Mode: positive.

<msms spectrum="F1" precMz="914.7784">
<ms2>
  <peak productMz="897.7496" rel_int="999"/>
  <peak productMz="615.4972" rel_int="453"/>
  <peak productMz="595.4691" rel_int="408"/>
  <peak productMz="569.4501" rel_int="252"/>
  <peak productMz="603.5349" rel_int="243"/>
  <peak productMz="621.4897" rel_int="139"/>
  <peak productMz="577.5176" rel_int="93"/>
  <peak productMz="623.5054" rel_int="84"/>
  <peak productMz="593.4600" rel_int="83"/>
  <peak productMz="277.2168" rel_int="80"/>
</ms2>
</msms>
Ion formula C57H104NO7+; adduct and structure open. RT 9.6 min.

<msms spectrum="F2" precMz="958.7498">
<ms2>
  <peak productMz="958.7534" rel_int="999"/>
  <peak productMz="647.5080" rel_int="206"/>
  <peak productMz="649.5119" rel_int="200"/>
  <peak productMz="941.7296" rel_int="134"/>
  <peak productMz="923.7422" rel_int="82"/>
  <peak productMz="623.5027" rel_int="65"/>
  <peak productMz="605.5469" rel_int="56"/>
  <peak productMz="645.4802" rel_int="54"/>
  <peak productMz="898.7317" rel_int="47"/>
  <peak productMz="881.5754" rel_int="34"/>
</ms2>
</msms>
Losses from the precursor: NH3 to 941.7296, C2H4O2 to 898.7317. RT 9.6 min.

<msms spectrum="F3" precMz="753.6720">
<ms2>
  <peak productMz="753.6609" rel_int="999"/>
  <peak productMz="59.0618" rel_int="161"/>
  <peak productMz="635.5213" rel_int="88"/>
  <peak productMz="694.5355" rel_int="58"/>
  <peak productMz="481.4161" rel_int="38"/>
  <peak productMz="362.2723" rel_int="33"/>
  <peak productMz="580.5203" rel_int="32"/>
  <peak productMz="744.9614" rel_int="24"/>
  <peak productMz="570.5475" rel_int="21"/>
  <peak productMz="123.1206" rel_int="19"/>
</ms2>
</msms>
Tentative composition C45H89N2O6+. Another ion of the same compound would help confirm this. RT 9.6 min.

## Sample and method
Organism or sample type: Homo sapiens
Sample metadata: material: blood plasma; clinical group: treatment-resistant depression; method: QTOF positive mode; time: about 3 weeks, before tenth ECT; treatment: electroconvulsive therapy
Project: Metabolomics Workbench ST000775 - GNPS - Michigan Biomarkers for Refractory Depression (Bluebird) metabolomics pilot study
Keywords: Metabolomics Workbench, ST000775, MS analysis
Accession: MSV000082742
